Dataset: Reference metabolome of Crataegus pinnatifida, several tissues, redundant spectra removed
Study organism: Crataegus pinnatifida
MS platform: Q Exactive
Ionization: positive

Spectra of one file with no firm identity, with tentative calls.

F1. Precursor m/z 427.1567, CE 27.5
55.055 2
69.034 1
85.029 1
94.040 1
97.101 3
133.122 1
150.077 100 = C6H8N5+
295.114 13
Call: Tentatively CC(O)C(NC(=O)N(C)c1ncnc2c1ncn2C1OC(CO)C(O)C1O)C(=O)O (C16H22N6O8, [M+H]+). Likely class: Purine nucleosides. Confidence 0.51.
Ranked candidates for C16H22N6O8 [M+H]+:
  CC(O)C(NC(=O)N(C)c1ncnc2c1ncn2C1OC(CO)C(O)C1O)C(=O)O: 0.51
  not listed: 0.49

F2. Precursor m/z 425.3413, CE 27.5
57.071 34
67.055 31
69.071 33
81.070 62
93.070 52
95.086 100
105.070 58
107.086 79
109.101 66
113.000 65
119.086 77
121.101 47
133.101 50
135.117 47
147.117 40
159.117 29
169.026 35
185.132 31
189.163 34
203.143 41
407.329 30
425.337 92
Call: Ranked ion formulas (unconfirmed): C29H45O2+, score 0.92. If C29H45O2+: fragments: 203.143 C14H19O+, 189.163 C14H21+, 185.132 C14H17+, 159.117 C12H15+, 147.117 C11H15+, 135.117 C10H15+, 133.101 C10H13+, 121.101 C9H13+, 119.086 C9H11+, 109.101 C8H13+, 107.086 C8H11+, 105.070 C8H9+, 95.086 C7H11+, 93.070 C7H9+, 81.070 C6H9+, 69.071 C5H9+, 67.055 C5H7+, 57.071 C4H9+.

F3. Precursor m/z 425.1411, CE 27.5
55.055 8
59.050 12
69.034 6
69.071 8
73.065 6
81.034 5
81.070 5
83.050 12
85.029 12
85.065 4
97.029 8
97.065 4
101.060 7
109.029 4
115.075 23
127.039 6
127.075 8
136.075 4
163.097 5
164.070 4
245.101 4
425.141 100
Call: Small ions: 163.097 C7H15O4+, 127.075 C7H11O2+, 127.039 C6H7O3+, 115.075 C6H11O2+, 109.029 C6H5O2+, 101.060 C5H9O2+, 97.065 C6H9O+, 97.029 C5H5O2+, 85.065 C5H9O+, 85.029 C4H5O2+, 83.050 C5H7O+, 81.070 C6H9+, 81.034 C5H5O+.

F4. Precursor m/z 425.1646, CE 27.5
57.034 6 = C3H5O+
57.071 10 = C4H9+
61.029 9 = C2H5O2+
67.055 17 = C5H7+
69.034 21 = C4H5O+
71.050 7 = C4H7O+
81.034 5 = C5H5O+
85.029 64 = C4H5O2+
85.065 5 = C5H9O+
87.045 4 = C4H7O2+
92.088 5
95.050 42 = C6H7O+
97.029 24 = C5H5O2+
107.086 4
113.060 55 = C6H9O2+
120.081 4
121.101 4
127.039 10 = C6H7O3+
131.070 100 = C6H11O3+
133.050 4 = C5H9O4+
145.049 11 = C6H9O4+
209.153 8 = C13H21O2+
Call: C17H29O12+; most likely C17H28O12 as [M+H]+. No structure assigned. Confidence 0.84.

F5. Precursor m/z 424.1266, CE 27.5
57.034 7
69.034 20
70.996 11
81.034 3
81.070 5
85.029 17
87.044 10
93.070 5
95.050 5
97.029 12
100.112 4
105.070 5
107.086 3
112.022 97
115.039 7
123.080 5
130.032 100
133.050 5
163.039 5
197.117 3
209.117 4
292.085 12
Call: Ranked ion formulas (unconfirmed): C16H26NO10S+, score 0.84. If right, neutral C16H22O10S, [M+NH4]+. If C16H26NO10S+: fragments: 292.085 C11H18NO6S+, 209.117 C12H17O3+, 163.039 C9H7O3+, 133.050 C5H9O4+, 123.080 C8H11O+, 115.039 C5H7O3+, 105.070 C8H9+, 97.029 C5H5O2+, 95.050 C6H7O+, 93.070 C7H9+, 87.044 C4H7O2+, 85.029 C4H5O2+, 81.070 C6H9+, 70.996 C3H3S+, 69.034 C4H5O+, 57.034 C3H5O+. Precursor loses C5H8O4 to 292.085.

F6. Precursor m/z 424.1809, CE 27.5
69.034 2
85.029 8 = C4H5O2+
91.055 5 = C7H7+
93.070 4
95.049 2
97.029 3
103.055 6 = C8H7+
107.049 4
121.065 13 = C8H9O+
123.044 4
131.049 8 = C9H7O+
137.060 8 = C8H9O2+
140.047 3
148.052 2
149.060 20 = C9H9O2+
155.070 2
159.044 5 = C10H7O2+
167.070 100 = C9H11O3+
177.054 31 = C10H9O3+
191.070 2
209.081 17 = C11H13O4+
227.091 35 = C11H15O5+
Call: Tentatively COc1cc(C(O)C(CO)OC2OC(CO)C(O)C(O)C2O)cc(OC)c1O or a related isomer (C17H26O11, [M+NH4]+). Confidence 0.51.
Ranked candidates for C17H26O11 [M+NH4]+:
  COc1cc(C(O)C(O)CO)cc(OC)c1OC1OC(CO)C(O)C(O)C1O: 0.15
  COc1cc(C(O)C(CO)OC2OC(CO)C(O)C(O)C2O)cc(OC)c1O: 0.13
  COc1cc(C(OC2OC(CO)C(O)C(O)C2O)C(O)CO)cc(OC)c1O: 0.12
  COc1cc(C(O)C(O)COC2OC(CO)C(O)C(O)C2O)cc(OC)c1O: 0.03
  not listed: 0.57

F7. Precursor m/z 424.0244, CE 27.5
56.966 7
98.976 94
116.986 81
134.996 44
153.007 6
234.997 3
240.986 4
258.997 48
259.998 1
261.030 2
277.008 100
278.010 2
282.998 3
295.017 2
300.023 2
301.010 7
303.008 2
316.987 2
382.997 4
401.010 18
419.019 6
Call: Probably not a sample metabolite as such: calcium adduct ion, CaC15H16N2O8S+. Confidence 0.50.

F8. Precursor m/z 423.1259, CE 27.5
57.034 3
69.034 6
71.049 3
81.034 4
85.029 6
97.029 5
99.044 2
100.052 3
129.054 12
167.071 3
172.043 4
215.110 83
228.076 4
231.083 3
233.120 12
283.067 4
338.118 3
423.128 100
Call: Small ions: 129.054 C6H9O3+, 97.029 C5H5O2+, 85.029 C4H5O2+.

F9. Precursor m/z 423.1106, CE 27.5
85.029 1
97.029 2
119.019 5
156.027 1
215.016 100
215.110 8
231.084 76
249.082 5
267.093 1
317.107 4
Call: Not annotated.

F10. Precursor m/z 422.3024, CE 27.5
55.055 1
60.081 17 = C3H10N+
70.066 1
71.074 5
81.070 1
86.097 45 = C5H12N+
88.076 1
93.070 1
95.086 2
98.984 5 = H4O4P+
104.107 100 = C5H14NO+
113.060 1
125.000 31 = C2H6O4P+
149.023 9
184.073 29 = C5H15NO4P+
193.049 5
256.263 2
422.300 22 = C21H45NO5P+ precursor
Call: Tentative composition C21H45NO5P+. Confidence 0.81.
Ranked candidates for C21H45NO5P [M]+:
  CCCCCCCCCCCCCCCC(=O)OP(=O)(O)OCC[N+](C)(C)C: 0.10
  not listed: 0.90

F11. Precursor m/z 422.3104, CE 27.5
55.055 26 = C4H7+
57.034 24 = C3H5O+
67.055 68 = C5H7+
69.070 27 = C5H9+
79.055 35 = C6H7+
81.070 85 = C6H9+
83.086 24 = C6H11+
91.055 23 = C7H7+
93.070 63 = C7H9+
95.086 33 = C7H11+
97.065 13 = C6H9O+
105.070 17 = C8H9+
107.086 34 = C8H11+
109.101 22 = C8H13+
121.101 17 = C9H13+
133.101 20 = C10H13+
149.132 24 = C11H17+
159.117 17 = C12H15+
177.127 16 = C12H17O+
269.174 100
351.252 26 = C21H35O4+ (loss of H9NO3)
369.263 16 = C21H37O5+ (loss of 2 H2O + NH3)
Call: Ion formula C21H44NO7+; adduct and structure open. Likely class: Fatty Acyls. Confidence 0.97.

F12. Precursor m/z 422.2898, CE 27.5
57.034 75 = C3H5O+
57.071 4
71.086 4
127.112 100 = C8H15O+
149.023 17 = C8H5O3+
Call: Tentative composition C24H40NO5+. Confidence 0.66.

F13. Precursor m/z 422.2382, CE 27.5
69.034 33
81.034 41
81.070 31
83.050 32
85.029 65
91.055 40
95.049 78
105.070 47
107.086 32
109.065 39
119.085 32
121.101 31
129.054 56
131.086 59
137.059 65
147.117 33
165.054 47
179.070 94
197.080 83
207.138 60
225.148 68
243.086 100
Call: Small ions: 147.117 C11H15+, 131.086 C10H11+, 129.054 C6H9O3+, 121.101 C9H13+, 119.085 C9H11+, 109.065 C7H9O+, 107.086 C8H11+, 105.070 C8H9+, 95.049 C6H7O+, 91.055 C7H7+, 85.029 C4H5O2+, 83.050 C5H7O+, 81.070 C6H9+, 81.034 C5H5O+.

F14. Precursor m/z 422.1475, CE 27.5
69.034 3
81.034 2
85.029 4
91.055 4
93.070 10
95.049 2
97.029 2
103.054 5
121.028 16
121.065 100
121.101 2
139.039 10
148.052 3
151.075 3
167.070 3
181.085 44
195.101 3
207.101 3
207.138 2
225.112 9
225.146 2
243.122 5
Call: Ranked ion formulas (unconfirmed): C19H25N3O6P+, score 0.12; C20H25ClN3O5+, score 0.12. Small ions: 139.039 C7H7O3+, 121.065 C8H9O+, 93.070 C7H9+.

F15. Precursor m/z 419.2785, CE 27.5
67.055 12 = C5H7+
79.055 17 = C6H7+
81.070 30 = C6H9+
91.055 13 = C7H7+
93.070 26 = C7H9+
95.086 19 = C7H11+
105.070 26 = C8H9+
107.086 25 = C8H11+
109.101 12 = C8H13+
119.086 13 = C9H11+
121.101 18 = C9H13+
131.085 23 = C10H11+
133.101 17 = C10H13+
135.117 25 = C10H15+
145.101 18 = C11H13+
147.117 13 = C11H15+
159.117 17 = C12H15+
293.226 14
321.220 14
339.231 100 = C23H31O2+ (loss of C2H8O3)
357.242 25 = C23H33O3+ (loss of C2H6O2)
375.252 28 = C23H35O4+ (loss of C2H4O)
Call: Tentatively CC12CCC(OCCO)CC1CCC1C2CCC2(C)C(C3=CC(=O)OC3)CCC12O or a related isomer (C25H38O5, [M+H]+). Likely class: Steroids and steroid derivatives. Confidence 0.51.
Ranked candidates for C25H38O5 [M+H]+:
  CC12CCC(OCCO)CC1CCC1C2CCC2(C)C(C3=CC(=O)OC3)CCC12O: 0.33
  CC(O)OC1CCC2(C)C(CCC3C2CCC2(C)C(C4=CC(=O)OC4)CCC32O)C1 (in silico): 0.04
  COCOC1CCC2(C)C(CCC3C2CCC2(C)C(C4=CC(=O)OC4)CCC32O)C1 (in silico): 0.04
  not listed: 0.59

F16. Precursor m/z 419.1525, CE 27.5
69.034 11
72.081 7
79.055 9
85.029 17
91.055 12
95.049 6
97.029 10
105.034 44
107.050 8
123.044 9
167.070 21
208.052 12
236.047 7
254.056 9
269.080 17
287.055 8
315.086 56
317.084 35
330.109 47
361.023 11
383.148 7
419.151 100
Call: Likely metal adduct ion. Confidence 0.59.

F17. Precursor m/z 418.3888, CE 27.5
55.055 1
57.071 11 = C4H9+
58.066 1
70.066 32 = C4H8N+
71.086 3 = C5H11+
72.081 2
84.081 2
86.097 5 = C5H12N+
88.076 8 = C4H10NO+
92.087 2
95.025 1
102.092 2
116.148 1
132.102 11 = C6H14NO2+
146.117 13 = C7H16NO2+
199.903 1
268.301 4 = C18H38N+
294.314 1
296.169 1
312.326 12 = C20H42NO+
356.352 66 = C22H46NO2+ (loss of C2H6O2)
418.388 100 = C24H52NO4+ precursor
Call: Likely CCCCCCCCCCCCCCCCN(CCOCCO)CCOCCO or a close isomer (C24H51NO4, [M+H]+). Likely class: Organonitrogen compounds. Confidence 0.74.
Ranked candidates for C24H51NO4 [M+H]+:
  CCCCCCCCCCCCCCCCN(CCOCCO)CCOCCO: 0.74
  not listed: 0.26

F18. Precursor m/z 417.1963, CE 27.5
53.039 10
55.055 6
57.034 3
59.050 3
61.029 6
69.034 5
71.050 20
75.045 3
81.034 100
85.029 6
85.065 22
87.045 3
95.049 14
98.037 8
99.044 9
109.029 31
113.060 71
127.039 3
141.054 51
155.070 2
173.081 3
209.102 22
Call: Small ions: 141.054 C7H9O3+, 113.060 C6H9O2+, 109.029 C6H5O2+, 99.044 C5H7O2+, 95.049 C6H7O+, 85.065 C5H9O+, 85.029 C4H5O2+, 81.034 C5H5O+, 71.050 C4H7O+.

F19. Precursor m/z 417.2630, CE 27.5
79.055 30 = C6H7+
81.070 35 = C6H9+
91.055 48 = C7H7+
93.070 49 = C7H9+
95.086 41 = C7H11+
105.070 67 = C8H9+
107.086 39 = C8H11+
117.070 35 = C9H9+
119.085 48 = C9H11+
121.102 32 = C9H13+
131.086 38 = C10H11+
133.101 42 = C10H13+
143.086 30 = C11H11+
145.101 80 = C11H13+
157.101 26 = C12H13+
159.116 49 = C12H15+
163.112 38 = C11H15O+
183.116 23 = C14H15+
197.133 22 = C15H17+
337.215 43
355.226 52 = C23H31O3+ (loss of C2H6O2)
373.236 100
Call: Ion formula C25H37O5+; adduct and structure open. Likely class: Steroids and steroid derivatives. Confidence 1.00.

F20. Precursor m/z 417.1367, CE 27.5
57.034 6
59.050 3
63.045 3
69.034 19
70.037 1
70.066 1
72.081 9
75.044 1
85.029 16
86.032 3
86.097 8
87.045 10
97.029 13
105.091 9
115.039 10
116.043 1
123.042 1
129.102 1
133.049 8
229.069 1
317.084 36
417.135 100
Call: Small ions: 133.049 C5H9O4+, 115.039 C5H7O3+, 105.091 C5H13O2+, 97.029 C5H5O2+, 87.045 C4H7O2+, 86.097 C5H12N+, 85.029 C4H5O2+, 72.081 C4H10N+, 63.045 C2H7O2+.

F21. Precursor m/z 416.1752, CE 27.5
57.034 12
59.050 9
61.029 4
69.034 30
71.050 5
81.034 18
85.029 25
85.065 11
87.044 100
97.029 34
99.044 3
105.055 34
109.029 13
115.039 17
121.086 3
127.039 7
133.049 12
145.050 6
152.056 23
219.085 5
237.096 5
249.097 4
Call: Small ions: 145.050 C6H9O4+, 127.039 C6H7O3+, 115.039 C5H7O3+, 109.029 C6H5O2+, 105.055 C4H9O3+, 97.029 C5H5O2+, 87.044 C4H7O2+, 85.065 C5H9O+, 85.029 C4H5O2+, 81.034 C5H5O+.

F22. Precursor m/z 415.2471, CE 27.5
67.055 18 = C5H7+
79.055 22 = C6H7+
81.070 27 = C6H9+
91.055 47 = C7H7+
93.070 29 = C7H9+
95.086 21 = C7H11+
105.070 55 = C8H9+
107.086 27 = C8H11+
109.029 35 = C6H5O2+
117.070 29 = C9H9+
119.085 37 = C9H11+
129.069 18 = C10H9+
131.085 36 = C10H11+
133.101 31 = C10H13+
143.085 25 = C11H11+
145.101 51 = C11H13+
147.117 21 = C11H15+
157.101 18 = C12H13+
159.117 35 = C12H15+
161.132 17 = C12H17+
337.215 100 = C23H29O2+ (loss of C2H6O3)
355.226 31
Call: C25H35O5+; most likely C25H34O5 as [M+H]+. No structure assigned. Likely class: Steroids and steroid derivatives. Confidence 0.84.
